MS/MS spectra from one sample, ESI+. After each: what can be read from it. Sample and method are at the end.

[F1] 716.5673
{[264.2687, 100] (C18H34N+),[518.4934, 23] (C34H64NO2+ (loss of C6H14O7)),[252.2691, 21] (C17H34N+),[536.5035, 14] (C34H66NO3+ (loss of C6H12O6)),[282.2792, 7] (C18H36NO+),[698.5541, 5]}
Probably HexCer 34:1;O3, C40H77NO9, as [M+H]+. It comes off at 516 s.

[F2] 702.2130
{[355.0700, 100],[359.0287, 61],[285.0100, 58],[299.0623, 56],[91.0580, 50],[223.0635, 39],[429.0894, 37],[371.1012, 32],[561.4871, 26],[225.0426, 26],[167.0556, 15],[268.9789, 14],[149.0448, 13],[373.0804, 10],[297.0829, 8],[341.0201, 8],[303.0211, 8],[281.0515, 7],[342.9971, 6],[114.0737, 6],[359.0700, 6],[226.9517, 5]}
Likely siloxane background ion. It comes off at 520 s.

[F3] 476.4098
{[431.3524, 100] (C28H47O3+ (loss of C2H7N)),[167.0705, 87] (C9H11O3+),[151.0755, 16] (C9H11O2+),[207.1017, 16] (C12H15O3+),[193.0862, 10] (C11H13O3+),[165.0913, 9] (C10H13O2+),[165.0551, 8] (C9H9O3+),[221.1172, 7] (C13H17O3+),[85.1016, 6] (C6H13+),[413.3400, 6],[177.0911, 6] (C11H13O2+),[189.0916, 6] (C12H13O2+),[203.1071, 5] (C13H15O2+),[81.0705, 5] (C6H9+),[179.0704, 5] (C10H11O3+),[95.0861, 4] (C7H11+),[181.0862, 4] (C10H13O3+),[83.0862, 4] (C6H11+),[217.1224, 4] (C14H17O2+)}
Tentative composition C30H54NO3+. This spectrum alone may not be enough to confirm it. It comes off at 539 s.

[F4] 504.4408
{[431.3516, 100] (C28H47O3+ (loss of C4H11N)),[167.0705, 61] (C9H11O3+),[207.1019, 19] (C12H15O3+),[151.0758, 14] (C9H11O2+),[203.1070, 9] (C13H15O2+),[193.0861, 9] (C11H13O3+),[189.0916, 9] (C12H13O2+),[95.0859, 8] (C7H11+),[202.1638, 7],[317.1823, 7],[238.8467, 7],[463.2134, 7],[437.1213, 7],[423.5094, 7],[240.9477, 7],[230.2771, 6],[181.0861, 6] (C10H13O3+)}
Tentative composition C32H58NO3+. It comes off at 541 s.

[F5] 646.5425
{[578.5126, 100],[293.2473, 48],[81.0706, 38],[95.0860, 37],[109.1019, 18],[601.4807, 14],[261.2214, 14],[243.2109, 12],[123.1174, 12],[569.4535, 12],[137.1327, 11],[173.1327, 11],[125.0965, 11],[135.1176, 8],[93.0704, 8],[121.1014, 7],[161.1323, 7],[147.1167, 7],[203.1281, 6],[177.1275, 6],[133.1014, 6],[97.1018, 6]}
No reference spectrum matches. No confident formula. Small ions: 173.1327 C13H17+, 161.1323 C12H17+, 147.1167 C11H15+, 137.1327 C10H17+, 135.1176 C10H15+, 133.1014 C10H13+, 125.0965 C8H13O+, 123.1174 C9H15+, 109.1019 C8H13+, 97.1018 C7H13+, 95.0860 C7H11+, 93.0704 C7H9+, 81.0706 C6H9+. It comes off at 547 s.

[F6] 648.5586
{[293.2478, 100] (C19H33O2+),[95.0861, 50] (C7H11+),[81.0706, 29] (C6H9+),[109.1016, 26] (C8H13+),[261.2214, 20] (C18H29O+),[173.1324, 18] (C13H17+),[123.1171, 18] (C9H15+),[93.0703, 15] (C7H9+),[243.2124, 15],[571.4741, 13] (C37H63O4+ (loss of C3H11NO)),[585.4899, 12] (C38H65O4+ (loss of C2H9NO)),[589.2865, 10],[603.4902, 9],[600.9615, 9],[133.1022, 9] (C10H13+),[177.1277, 9] (C12H17O+),[119.0864, 9] (C9H11+),[510.7733, 9],[137.1328, 8] (C10H17+),[577.2402, 8],[163.1472, 8],[186.2083, 7]}
Tentative composition C40H74NO5+. It comes off at 552 s.

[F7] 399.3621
{[399.3623, 100] (precursor),[109.0652, 70] (C7H9O+),[97.0653, 68] (C6H9O+),[381.3511, 10] (C28H45+ (loss of H2O)),[123.0807, 7] (C8H11O+),[95.0860, 7] (C7H11+),[81.0705, 5] (C6H9+),[83.0498, 5] (C5H7O+),[109.1017, 5] (C8H13+),[255.2107, 4] (C19H27+ (loss of C9H20O)),[159.1169, 4] (C12H15+),[97.1019, 3] (C7H13+),[107.0861, 3] (C8H11+)}
Tentatively campest-4-en-3-one, CC(C)C(C)CCC(C)C1CCC2C3CCC4=CC(=O)CCC4(C)C3CCC12C (C28H46O, [M+H]+). It comes off at 557 s.
Structure candidates for C28H46O [M+H]+, most likely first: 69% campest-4-en-3-one, CC(C)C(C)CCC(C)C1CCC2C3CCC4=CC(=O)CCC4(C)C3CCC12C | 3% CCC(C)CCCC(C)C1CCC2C3CCC4=CC(=O)CCC4(C)C3CCC12C | 28% not listed

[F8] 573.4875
{[573.4891, 100] (precursor),[81.0705, 14] (C6H9+),[119.0856, 12] (C9H11+),[95.0860, 10] (C7H11+),[121.1017, 10],[93.0704, 9] (C7H9+),[83.0860, 8] (C6H11+),[109.1018, 8] (C8H13+),[523.4554, 7],[107.0860, 7] (C8H11+),[145.1016, 6] (C11H13+),[133.1014, 6] (C10H13+),[555.4778, 6] (C37H63O3+ (loss of H2O)),[135.1172, 6] (C10H15+),[105.0702, 5] (C8H9+),[210.9311, 5],[79.0552, 5] (C6H7+),[279.2372, 5],[159.1165, 5] (C12H15+),[188.9106, 4],[455.4330, 4]}
Composition C37H65O4+; not identified further. This scan alone may not settle the call. It comes off at 562 s.

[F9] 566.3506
{[165.0911, 100] (C10H13O2+),[126.0222, 29] (C2H8NO3S+),[205.1224, 25] (C13H17O2+),[226.9515, 14],[441.3357, 9] (C29H45O3+ (loss of C2H7NO3S)),[203.1067, 8] (C13H15O2+),[158.9645, 8],[90.9773, 7],[413.3423, 7] (C28H45O2+ (loss of C3H7NO4S)),[149.0963, 7] (C10H13O+),[81.0704, 6] (C6H9+),[191.1069, 6] (C12H15O2+),[566.3503, 6] (precursor),[177.0908, 5] (C11H13O2+),[199.1120, 5] (C14H15O+),[95.0862, 5] (C7H11+),[175.1119, 5] (C12H15O+),[109.1016, 5] (C8H13+)}
Tentative composition C31H52NO6S+. It comes off at 588 s.

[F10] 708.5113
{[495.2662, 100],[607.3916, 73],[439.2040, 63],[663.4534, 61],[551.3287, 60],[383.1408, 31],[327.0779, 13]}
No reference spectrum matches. Ranked ion formulas (unconfirmed): C44H71NO4P+ (84% of fragment height). Losses from the precursor: C2H7N to 663.4534. It comes off at 611 s.

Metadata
Source: Mus musculus
Acquired on: Q Exactive
Time: day 8
Method: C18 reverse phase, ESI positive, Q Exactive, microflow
Material: feces
Treatment: iron-deficient diet
Health: healthy
Extract: methanol-water (4:1)
Diet phase: returned to normal diet
Study: 09182020 Mouse diet study microflow
